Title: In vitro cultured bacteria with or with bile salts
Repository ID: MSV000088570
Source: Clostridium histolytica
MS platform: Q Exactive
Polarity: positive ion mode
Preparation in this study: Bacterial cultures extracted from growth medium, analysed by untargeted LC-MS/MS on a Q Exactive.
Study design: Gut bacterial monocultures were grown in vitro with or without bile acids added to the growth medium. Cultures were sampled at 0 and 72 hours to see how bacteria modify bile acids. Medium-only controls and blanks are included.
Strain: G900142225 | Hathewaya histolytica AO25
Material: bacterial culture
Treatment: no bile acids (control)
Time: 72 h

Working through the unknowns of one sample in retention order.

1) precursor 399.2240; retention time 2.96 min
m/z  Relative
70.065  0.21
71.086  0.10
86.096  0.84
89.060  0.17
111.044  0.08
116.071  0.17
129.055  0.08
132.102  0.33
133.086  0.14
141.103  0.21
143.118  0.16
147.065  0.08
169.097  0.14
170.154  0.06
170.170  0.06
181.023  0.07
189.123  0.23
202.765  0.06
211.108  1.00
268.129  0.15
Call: Ion formula C18H31N4O6+; adduct and structure open. This scan alone may not settle the call.
Peaks:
- 70.065: C4H8N+
- 71.086: C5H11+
- 86.096: C5H12N+
- 89.060: C4H9O2+
- 111.044: C6H7O2+
- 116.071: C5H10NO2+
- 129.055: C6H9O3+
- 132.102: C6H14NO2+
- 133.086: C6H13O3+
- 141.103: C7H13N2O+
- 143.118: C7H15N2O+
- 147.065: C6H11O4+
- 169.097: C8H13N2O2+
- 170.154: C10H20NO+
- 189.123: C8H17N2O3+
- 211.108: C10H15N2O3+
- 268.129: C12H18N3O4+

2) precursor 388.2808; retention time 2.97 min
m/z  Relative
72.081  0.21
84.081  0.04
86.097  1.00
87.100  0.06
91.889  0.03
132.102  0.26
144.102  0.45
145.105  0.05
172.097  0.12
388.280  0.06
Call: Ranked ion formulas (unconfirmed): C19H38N3O5+ 0.62. Top candidate: [M+H]+ of C19H37N3O5. Assuming C19H38N3O5+: fragments: 172.097 C8H14NO3+, 144.102 C7H14NO2+, 132.102 C6H14NO2+, 86.097 C5H12N+, 72.081 C4H10N+.

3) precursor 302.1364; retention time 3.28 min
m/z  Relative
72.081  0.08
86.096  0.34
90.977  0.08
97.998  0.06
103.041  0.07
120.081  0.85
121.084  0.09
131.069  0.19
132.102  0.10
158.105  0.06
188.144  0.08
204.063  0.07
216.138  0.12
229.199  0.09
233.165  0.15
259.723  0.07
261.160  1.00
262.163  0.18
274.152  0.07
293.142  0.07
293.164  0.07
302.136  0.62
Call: Ion formula C15H21NNaO4+; adduct and structure open. Another ion of the same compound would help confirm this.

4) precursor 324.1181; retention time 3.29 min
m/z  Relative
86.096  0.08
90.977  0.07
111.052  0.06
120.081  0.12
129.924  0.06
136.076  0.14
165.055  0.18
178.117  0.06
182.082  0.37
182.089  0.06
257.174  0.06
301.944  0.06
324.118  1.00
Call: Low-mass fragments fit 136.076 C8H10NO+, 120.081 C8H10N+, 86.096 C5H12N+. Possible markers: 136.076 (tyrosine immonium), 120.081 (phenylalanine immonium), 86.096 (leucine or isoleucine immonium).

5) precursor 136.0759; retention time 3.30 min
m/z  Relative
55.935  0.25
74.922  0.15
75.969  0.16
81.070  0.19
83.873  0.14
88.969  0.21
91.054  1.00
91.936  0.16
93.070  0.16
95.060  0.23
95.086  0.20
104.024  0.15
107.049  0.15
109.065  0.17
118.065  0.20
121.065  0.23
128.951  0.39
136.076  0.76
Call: Ion formula C8H10NO+; adduct and structure open.

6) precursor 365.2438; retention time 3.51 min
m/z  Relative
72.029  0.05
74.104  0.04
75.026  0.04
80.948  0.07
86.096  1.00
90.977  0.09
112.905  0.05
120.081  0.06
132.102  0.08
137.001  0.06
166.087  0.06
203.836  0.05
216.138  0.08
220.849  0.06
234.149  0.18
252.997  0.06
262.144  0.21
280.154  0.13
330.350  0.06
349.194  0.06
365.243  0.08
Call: Low-mass fragments fit 132.102 C6H14NO2+, 120.081 C8H10N+, 86.096 C5H12N+. Possible markers: 86.096 (leucine or isoleucine immonium). Ranked ion formulas (unconfirmed): C20H33N2O4+ 0.47.

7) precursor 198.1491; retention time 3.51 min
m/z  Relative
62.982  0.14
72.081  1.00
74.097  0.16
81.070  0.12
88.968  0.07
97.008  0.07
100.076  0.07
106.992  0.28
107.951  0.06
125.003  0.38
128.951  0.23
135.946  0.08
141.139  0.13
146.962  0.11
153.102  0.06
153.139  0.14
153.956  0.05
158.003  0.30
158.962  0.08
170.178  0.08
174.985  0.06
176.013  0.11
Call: Ion formula C11H20NO2+; adduct and structure open. Much of the strong signal is not assigned to this ion.

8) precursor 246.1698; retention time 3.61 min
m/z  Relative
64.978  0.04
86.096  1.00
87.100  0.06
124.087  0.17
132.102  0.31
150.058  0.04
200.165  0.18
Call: Tentative composition C12H24NO4+. The call may need more than this one scan.
Peaks:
- 86.096: C5H12N+
- 132.102: C6H14NO2+
- 200.165: C11H22NO2+ (loss of CH2O2)

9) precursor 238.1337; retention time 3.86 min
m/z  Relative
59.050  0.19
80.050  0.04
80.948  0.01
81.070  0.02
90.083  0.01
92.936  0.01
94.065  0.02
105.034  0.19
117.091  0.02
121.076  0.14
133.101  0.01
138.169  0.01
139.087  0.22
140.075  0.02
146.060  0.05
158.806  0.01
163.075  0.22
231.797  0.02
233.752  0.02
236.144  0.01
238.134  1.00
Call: Tentative composition C15H16N3+. The call may need more than this one scan.

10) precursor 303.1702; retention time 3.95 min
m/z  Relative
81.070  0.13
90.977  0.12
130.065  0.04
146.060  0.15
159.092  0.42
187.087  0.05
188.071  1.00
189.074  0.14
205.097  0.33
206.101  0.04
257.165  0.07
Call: C17H23N2O3+; most likely C17H22N2O3 as [M+H]+. No structure assigned. Class: Carboxylic acids and derivatives.
Peaks:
- 81.070: C6H9+
- 130.065: C9H8N+
- 146.060: C9H8NO+
- 159.092: C10H11N2+
- 187.087: C11H11N2O+
- 188.071: C11H10NO2+
- 205.097: C11H13N2O2+ (loss of C6H10O)
- 257.165: C16H21N2O+ (loss of CH2O2)
Possible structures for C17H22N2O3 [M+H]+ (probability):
- 2-(hexanoylamino)-3-(1H-indol-3-yl)propanoic acid, CCCCCC(=O)NC(Cc1c[nH]c2ccccc12)C(=O)O (in silico), p=9%
- 3-(1H-indol-3-yl)-2-(3-methylpentanoylamino)propanoic acid, CCC(C)CC(=O)NC(Cc1c[nH]c2ccccc12)C(=O)O, p=8%
- CC(C)C(C)C(=O)NC(Cc1c[nH]c2ccccc12)C(=O)O, p=7%
- other, p=76%

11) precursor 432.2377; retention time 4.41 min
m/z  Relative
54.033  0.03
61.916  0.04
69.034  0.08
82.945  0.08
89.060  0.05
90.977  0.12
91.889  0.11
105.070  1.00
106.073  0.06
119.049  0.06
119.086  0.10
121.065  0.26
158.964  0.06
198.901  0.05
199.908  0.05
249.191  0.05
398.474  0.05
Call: C24H34NO6+; most likely C24H30O6 as [M+NH4]+. No structure assigned.
Peaks:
- 69.034: C4H5O+
- 105.070: C8H9+
- 119.049: C8H7O+
- 119.086: C9H11+
- 121.065: C8H9O+
Possible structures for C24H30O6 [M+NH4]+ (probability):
- Cc1ccc(C2OC3COC(c4ccc(C(C)C)cc4)OC3C(C(O)CO)O2)cc1 (in silico), p=9%
- Cc1ccc(C2OCC3OC(c4ccc(C(C)C)cc4)OC(C(O)CO)C3O2)cc1 (in silico), p=3%
- other, p=88%

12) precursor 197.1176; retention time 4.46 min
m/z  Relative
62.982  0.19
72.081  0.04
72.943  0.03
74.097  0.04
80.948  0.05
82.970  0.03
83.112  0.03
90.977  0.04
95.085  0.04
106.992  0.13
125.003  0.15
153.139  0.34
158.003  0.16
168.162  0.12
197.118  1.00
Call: Tentative composition C11H17O3+. The call may need more than this one scan. Much of the strong signal is not assigned to this ion.

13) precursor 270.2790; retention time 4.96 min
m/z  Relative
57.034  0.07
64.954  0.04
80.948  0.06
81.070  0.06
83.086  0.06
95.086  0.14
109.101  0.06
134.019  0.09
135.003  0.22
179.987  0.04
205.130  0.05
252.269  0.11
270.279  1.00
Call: Tentative composition C17H36NO+.
Peaks:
- 57.034: C3H5O+
- 81.070: C6H9+
- 83.086: C6H11+
- 95.086: C7H11+
- 109.101: C8H13+
- 252.269: C17H34N+ (loss of H2O)
- 270.279: precursor

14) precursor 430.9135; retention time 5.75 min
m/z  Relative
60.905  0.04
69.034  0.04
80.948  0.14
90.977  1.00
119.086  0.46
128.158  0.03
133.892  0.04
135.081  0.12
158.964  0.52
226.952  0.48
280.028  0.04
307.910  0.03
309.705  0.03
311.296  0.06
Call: Likely salt cluster ion: C6H6O12Na7+.

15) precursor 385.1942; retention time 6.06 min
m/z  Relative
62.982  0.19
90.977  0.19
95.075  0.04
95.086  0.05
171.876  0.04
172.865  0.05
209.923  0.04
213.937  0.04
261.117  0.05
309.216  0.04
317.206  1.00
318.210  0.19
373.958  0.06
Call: Ranked ion formulas (unconfirmed): C22H29N2O2S+ 0.20.
